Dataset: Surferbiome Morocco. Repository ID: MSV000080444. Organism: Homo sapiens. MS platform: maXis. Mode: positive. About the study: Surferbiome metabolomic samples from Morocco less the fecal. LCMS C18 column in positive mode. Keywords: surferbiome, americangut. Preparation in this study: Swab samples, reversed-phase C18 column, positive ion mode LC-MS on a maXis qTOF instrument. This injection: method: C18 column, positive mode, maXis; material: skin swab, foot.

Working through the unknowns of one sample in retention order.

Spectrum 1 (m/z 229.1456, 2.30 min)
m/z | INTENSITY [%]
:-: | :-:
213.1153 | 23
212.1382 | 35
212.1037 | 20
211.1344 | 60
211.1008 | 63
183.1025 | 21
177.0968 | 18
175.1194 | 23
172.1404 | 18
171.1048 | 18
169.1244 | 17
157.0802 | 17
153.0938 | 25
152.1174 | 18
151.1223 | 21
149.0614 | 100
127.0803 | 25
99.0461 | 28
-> Ion formula probably C12H21O4+.

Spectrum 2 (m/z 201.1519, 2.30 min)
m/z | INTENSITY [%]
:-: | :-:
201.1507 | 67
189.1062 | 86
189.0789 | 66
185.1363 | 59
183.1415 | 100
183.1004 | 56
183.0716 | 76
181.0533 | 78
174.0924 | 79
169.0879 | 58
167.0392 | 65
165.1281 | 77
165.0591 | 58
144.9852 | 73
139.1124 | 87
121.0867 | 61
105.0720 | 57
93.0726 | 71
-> Ion formula probably C11H21O3+. This scan alone may not settle the call. Much of the strong signal is not assigned to this ion.

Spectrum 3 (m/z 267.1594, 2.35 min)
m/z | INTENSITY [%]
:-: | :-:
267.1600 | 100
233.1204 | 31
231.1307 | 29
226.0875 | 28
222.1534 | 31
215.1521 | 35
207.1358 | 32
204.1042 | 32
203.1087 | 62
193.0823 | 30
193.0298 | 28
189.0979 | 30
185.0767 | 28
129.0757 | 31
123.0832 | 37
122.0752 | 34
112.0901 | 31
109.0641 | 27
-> Ion formula probably C15H23O4+. This scan alone may not settle the call. Much of the strong signal is not assigned to this ion.

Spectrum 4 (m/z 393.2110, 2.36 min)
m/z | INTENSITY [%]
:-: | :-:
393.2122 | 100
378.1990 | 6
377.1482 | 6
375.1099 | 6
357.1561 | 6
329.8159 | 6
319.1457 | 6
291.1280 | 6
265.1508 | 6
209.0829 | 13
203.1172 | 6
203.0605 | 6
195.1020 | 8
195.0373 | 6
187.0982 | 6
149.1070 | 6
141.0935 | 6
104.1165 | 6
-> Ion formula probably C16H34NaO9+. This ion alone may not settle the call.

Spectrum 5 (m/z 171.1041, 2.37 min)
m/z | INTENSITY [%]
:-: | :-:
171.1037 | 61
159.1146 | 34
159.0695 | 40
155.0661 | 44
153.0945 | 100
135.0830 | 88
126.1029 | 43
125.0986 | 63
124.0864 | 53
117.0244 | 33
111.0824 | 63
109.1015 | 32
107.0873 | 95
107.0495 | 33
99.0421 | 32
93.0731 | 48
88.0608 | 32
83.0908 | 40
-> Ion formula probably C9H15O3+.

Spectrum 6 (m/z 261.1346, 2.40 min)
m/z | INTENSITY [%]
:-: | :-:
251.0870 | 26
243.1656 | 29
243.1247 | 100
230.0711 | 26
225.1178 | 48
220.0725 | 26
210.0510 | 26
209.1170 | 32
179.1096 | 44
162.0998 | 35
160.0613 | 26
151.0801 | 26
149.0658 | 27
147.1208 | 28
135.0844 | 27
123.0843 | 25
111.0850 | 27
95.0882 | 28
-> Ion formula probably C12H21O6+. Much of the strong signal is not assigned to this ion.

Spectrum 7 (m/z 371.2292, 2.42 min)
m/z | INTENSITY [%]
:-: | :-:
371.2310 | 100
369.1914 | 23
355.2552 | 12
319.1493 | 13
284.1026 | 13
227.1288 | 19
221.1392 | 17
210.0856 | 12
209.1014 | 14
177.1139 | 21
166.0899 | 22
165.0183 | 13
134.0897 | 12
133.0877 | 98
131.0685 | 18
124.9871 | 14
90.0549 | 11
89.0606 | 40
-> Ion formula C16H35O9+; adduct and structure open.

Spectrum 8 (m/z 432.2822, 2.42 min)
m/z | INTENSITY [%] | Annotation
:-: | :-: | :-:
432.2867 | 42 | C18H42NO10+ (precursor)
416.2597 | 28 | 
416.2267 | 10 | 
415.2558 | 100 | C18H39O10+ (NH3 lost)
387.2520 | 11 | 
384.9358 | 10 | 
348.0758 | 13 | 
293.9260 | 10 | 
272.0704 | 10 | 
249.1101 | 10 | 
233.0844 | 14 | 
215.0307 | 9 | 
154.1245 | 9 | C9H16NO+
149.1046 | 13 | 
133.0903 | 23 | 
132.9917 | 10 | 
118.0891 | 19 | 
101.0263 | 9 | 
-> Ion formula C18H42NO10+; adduct and structure open. This scan alone may not settle the call.

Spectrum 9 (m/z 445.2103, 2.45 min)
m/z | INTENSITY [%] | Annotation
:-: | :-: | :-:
430.2341 | 9 | 
429.2237 | 10 | 
285.1322 | 7 | 
266.1483 | 16 | 
265.1471 | 100 | C15H21O4+ (C6H12O6 lost)
247.1350 | 19 | C15H19O3+ (C6H14O7 lost)
233.0830 | 20 | C13H13O4+
217.1264 | 10 | C14H17O2+
201.1318 | 8 | 
200.1562 | 7 | 
199.1098 | 10 | 
193.0865 | 11 | C11H13O3+
171.0826 | 7 | C12H11O+
167.1081 | 8 | C10H15O2+
163.0792 | 10 | 
159.1209 | 7 | 
132.1037 | 13 | 
103.0416 | 9 | 
-> Ion formula probably C21H33O10+.
Candidates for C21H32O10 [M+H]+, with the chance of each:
dihydrophaseic acid 4-O-glucoside, CC(C=CC1(O)C2(C)COC1(C)CC(OC1OC(CO)C(O)C(O)C1O)C2)=CC(=O)O 13%
other 87%

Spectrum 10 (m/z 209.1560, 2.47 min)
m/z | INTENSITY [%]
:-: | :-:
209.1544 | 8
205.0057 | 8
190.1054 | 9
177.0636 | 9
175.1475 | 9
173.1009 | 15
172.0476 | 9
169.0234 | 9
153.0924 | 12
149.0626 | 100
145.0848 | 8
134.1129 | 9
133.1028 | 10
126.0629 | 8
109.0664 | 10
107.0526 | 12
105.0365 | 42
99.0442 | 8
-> Ion formula probably C13H21O2+. This scan alone may not settle the call. Much of the strong signal is not assigned to this ion.

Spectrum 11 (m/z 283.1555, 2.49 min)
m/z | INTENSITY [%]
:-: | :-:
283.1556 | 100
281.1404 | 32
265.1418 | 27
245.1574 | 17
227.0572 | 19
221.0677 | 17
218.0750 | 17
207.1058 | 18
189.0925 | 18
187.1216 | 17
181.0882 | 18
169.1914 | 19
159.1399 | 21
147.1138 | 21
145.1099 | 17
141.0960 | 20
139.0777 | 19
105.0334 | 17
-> Ion formula probably C15H23O5+. Much of the strong signal is not assigned to this ion.

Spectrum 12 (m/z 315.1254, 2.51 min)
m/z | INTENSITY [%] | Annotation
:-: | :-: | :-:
297.1299 | 2 | 
263.1268 | 1 | 
251.1315 | 1 | 
237.1243 | 2 | 
236.1012 | 1 | 
182.9627 | 2 | 
174.0451 | 2 | 
165.0974 | 2 | 
151.0686 | 2 | 
150.0655 | 11 | 
149.0990 | 2 | 
149.0623 | 100 | C9H9O2+ (piece *CCOC(=O)c1ccccc1)
143.1172 | 1 | 
135.8378 | 1 | 
127.0803 | 1 | 
106.0365 | 2 | 
105.0357 | 13 | C7H5O+ benzoyl
101.0634 | 2 | 
-> [M+H]+ of C18H18O5, probably Diethylene glycol dibenzoate, O=C(OCCOCCOC(=O)c1ccccc1)c1ccccc1. This scan alone may not settle the call.
Candidates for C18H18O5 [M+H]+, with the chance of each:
Diethylene glycol dibenzoate, O=C(OCCOCCOC(=O)c1ccccc1)c1ccccc1 83%
other 17%

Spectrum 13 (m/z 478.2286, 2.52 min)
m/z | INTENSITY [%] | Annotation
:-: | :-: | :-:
476.3035 | 100 | 
459.2803 | 45 | 
295.1048 | 51 | C11H19O9+ (C10H17NO2 lost)
269.1014 | 48 | C13H17O6+
239.1027 | 51 | 
191.1090 | 48 | C12H15O2+
173.1023 | 57 | 
173.0624 | 45 | C11H9O2+
150.0778 | 69 | C5H12NO4+
149.0978 | 45 | C10H13O+
137.0624 | 83 | C8H9O2+
134.0529 | 39 | 
133.0855 | 50 | C6H13O3+
133.0519 | 94 | C5H9O4+
127.0408 | 52 | C6H7O3+
115.0387 | 42 | C5H7O3+
107.0515 | 61 | C7H7O+
97.0308 | 49 | C5H5O2+
-> Ion formula probably C21H36NO11+.

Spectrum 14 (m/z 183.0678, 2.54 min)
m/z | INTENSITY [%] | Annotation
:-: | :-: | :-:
183.0671 | 100 | C9H11O4+ (precursor)
175.0535 | 10 | 
165.0925 | 19 | 
159.9689 | 8 | 
156.0735 | 8 | 
155.0732 | 87 | C8H11O3+ (CO lost)
141.9624 | 9 | 
141.0439 | 9 | 
140.0489 | 26 | 
139.1147 | 8 | 
137.0614 | 17 | C8H9O2+ (CH2O2 lost)
124.0542 | 11 | 
123.0465 | 69 | C7H7O2+ (C2H4O2 lost)
109.1031 | 15 | 
107.0864 | 8 | 
107.0515 | 8 | C7H7O+ (C2H4O3 lost)
104.0353 | 10 | 
95.0515 | 30 | C6H7O+ (C3H4O3 lost)
-> Likely formula C9H10O4 ([M+H]+, ion C9H11O4+).
Candidates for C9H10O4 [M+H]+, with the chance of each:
Syringaldehyde, COc1cc(C=O)cc(OC)c1O 24%
2-hydroxy-4,6-dimethoxybenzaldehyde, COc1cc(O)c(C=O)c(OC)c1 13%
4,5-dihydroxy-2-methoxy-3-methylbenzaldehyde, COc1c(C=O)cc(O)c(O)c1C 4%
other 59%

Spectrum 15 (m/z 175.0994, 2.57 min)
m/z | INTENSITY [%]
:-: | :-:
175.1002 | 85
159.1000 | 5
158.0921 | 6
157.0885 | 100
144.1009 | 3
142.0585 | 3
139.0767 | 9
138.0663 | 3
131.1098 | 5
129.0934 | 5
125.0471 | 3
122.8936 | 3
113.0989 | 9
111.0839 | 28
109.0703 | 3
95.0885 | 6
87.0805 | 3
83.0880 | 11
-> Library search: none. Ranked ion formulas (unconfirmed): C8H15O4+ (32% of fragment height). The first would be C8H14O4 as [M+H]+. If C8H15O4+: peaks explained: 157.0885 C8H13O3+, 139.0767 C8H11O2+, 129.0934 C7H13O2+. Precursor loses H2O to 157.0885, CH2O2 + H2O to 111.0839.

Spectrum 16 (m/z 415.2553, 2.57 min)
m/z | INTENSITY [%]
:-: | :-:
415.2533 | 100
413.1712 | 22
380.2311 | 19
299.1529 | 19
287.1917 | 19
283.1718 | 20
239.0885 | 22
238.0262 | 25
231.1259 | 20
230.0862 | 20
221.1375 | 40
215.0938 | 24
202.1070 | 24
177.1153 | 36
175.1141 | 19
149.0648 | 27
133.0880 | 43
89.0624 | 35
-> Ion formula probably C18H39O10+. This scan alone may not settle the call. Much of the strong signal is not assigned to this ion.

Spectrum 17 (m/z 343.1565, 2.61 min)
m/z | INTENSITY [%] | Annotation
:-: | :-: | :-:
341.1902 | 11 | 
327.0909 | 8 | 
291.2273 | 7 | 
254.1435 | 7 | 
246.1260 | 7 | 
199.0964 | 9 | C10H15O4+ (C10H8O lost)
184.0883 | 7 | 
181.0521 | 29 | C9H9O4+ (C11H14O lost)
173.0918 | 8 | 
165.0514 | 7 | 
164.0830 | 32 | 
163.0771 | 100 | C10H11O2+ (C10H12O3 lost)
152.0732 | 7 | 
116.0737 | 7 | 
107.0865 | 7 | C8H11+
105.0354 | 28 | C7H5O+
103.0442 | 7 | 
95.0882 | 10 | 
-> Likely Di(propylene glycol) dibenzoate, CC(COCC(C)OC(=O)c1ccccc1)OC(=O)c1ccccc1 or a close isomer (C20H22O5, [M+H]+).
Candidates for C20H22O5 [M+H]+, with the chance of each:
Di(propylene glycol) dibenzoate, CC(COCC(C)OC(=O)c1ccccc1)OC(=O)c1ccccc1 43%
3-(3-benzoyloxypropoxy)propyl benzoate, O=C(OCCCOCCCOC(=O)c1ccccc1)c1ccccc1 7%
2-(2-benzoyloxypropoxy)propyl benzoate, CC(COC(=O)c1ccccc1)OCC(C)OC(=O)c1ccccc1 7%
other 43%

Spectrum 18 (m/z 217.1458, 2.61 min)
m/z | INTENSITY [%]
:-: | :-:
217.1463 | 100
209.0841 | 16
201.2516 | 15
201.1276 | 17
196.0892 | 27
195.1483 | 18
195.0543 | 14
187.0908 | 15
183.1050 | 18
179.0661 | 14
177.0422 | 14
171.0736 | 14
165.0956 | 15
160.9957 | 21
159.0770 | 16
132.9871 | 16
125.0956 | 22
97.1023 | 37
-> Ion formula probably C11H21O4+. This scan alone may not settle the call. Much of the strong signal is not assigned to this ion.

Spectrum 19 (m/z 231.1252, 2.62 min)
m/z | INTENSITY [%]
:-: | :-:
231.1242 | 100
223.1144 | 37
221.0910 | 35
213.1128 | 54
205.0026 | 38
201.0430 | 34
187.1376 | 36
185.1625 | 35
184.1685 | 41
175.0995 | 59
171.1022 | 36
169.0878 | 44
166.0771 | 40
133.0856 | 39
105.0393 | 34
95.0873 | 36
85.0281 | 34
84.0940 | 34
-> Ion formula probably C11H19O5+. This scan alone may not settle the call.

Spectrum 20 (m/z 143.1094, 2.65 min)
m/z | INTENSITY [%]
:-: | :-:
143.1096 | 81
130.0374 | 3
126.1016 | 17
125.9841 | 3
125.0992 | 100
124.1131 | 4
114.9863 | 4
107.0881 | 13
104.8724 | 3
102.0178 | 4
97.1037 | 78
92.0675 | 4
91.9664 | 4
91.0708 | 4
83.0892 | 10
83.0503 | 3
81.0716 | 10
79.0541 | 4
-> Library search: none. Formula: undetermined. Precursor loses H2O to 125.0992, 2 H2O to 107.0881, CH2O2 to 97.1037, C2H4O2 to 83.0892. By mass alone: 97.1037 C7H13+, 81.0716 C6H9+.

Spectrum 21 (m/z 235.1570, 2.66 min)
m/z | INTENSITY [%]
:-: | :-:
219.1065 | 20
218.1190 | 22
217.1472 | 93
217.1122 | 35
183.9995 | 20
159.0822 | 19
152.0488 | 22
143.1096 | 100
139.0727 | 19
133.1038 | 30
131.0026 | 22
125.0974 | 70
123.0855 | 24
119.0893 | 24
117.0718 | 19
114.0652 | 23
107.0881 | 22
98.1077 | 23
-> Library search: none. Ranked ion formulas (unconfirmed): C11H23O5+ (48% of fragment height). The first would be C11H22O5 as [M+H]+. If C11H23O5+: main product ions: 217.1472 C11H21O4+, 143.1096 C8H15O2+, 133.1038 C10H13+, 125.0974 C8H13O+, 117.0718 C9H9+, 107.0881 C8H11+. Precursor loses H2O to 217.1472.

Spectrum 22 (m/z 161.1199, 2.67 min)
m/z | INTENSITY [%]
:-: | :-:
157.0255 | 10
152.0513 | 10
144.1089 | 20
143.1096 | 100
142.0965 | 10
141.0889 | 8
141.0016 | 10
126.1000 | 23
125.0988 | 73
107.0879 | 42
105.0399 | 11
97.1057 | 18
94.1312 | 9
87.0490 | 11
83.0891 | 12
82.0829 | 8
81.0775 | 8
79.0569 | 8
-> Ion formula C8H17O3+; adduct and structure open. This scan alone may not settle the call.

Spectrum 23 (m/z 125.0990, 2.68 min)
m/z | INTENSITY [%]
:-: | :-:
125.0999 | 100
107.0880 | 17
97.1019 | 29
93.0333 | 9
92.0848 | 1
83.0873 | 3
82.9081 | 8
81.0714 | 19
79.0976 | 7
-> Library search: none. Formula: undetermined. Precursor loses H2O to 107.0880. By mass alone: 107.0880 C8H11+, 83.0873 C6H11+, 81.0714 C6H9+.

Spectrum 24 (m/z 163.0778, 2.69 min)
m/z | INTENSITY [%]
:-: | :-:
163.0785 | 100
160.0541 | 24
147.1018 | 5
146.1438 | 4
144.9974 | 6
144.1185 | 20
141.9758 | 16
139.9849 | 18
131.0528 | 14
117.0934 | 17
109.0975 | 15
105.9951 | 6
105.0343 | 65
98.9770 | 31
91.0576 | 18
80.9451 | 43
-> Ion formula probably C10H11O2+. This scan alone may not settle the call.

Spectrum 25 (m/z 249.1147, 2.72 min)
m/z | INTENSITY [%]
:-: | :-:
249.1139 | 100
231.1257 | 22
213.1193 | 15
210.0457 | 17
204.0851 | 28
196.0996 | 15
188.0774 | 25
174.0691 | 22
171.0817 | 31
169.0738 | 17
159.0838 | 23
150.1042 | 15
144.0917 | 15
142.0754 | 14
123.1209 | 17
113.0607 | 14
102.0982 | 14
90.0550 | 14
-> Ion formula probably C14H17O4+. This scan alone may not settle the call. Much of the strong signal is not assigned to this ion.
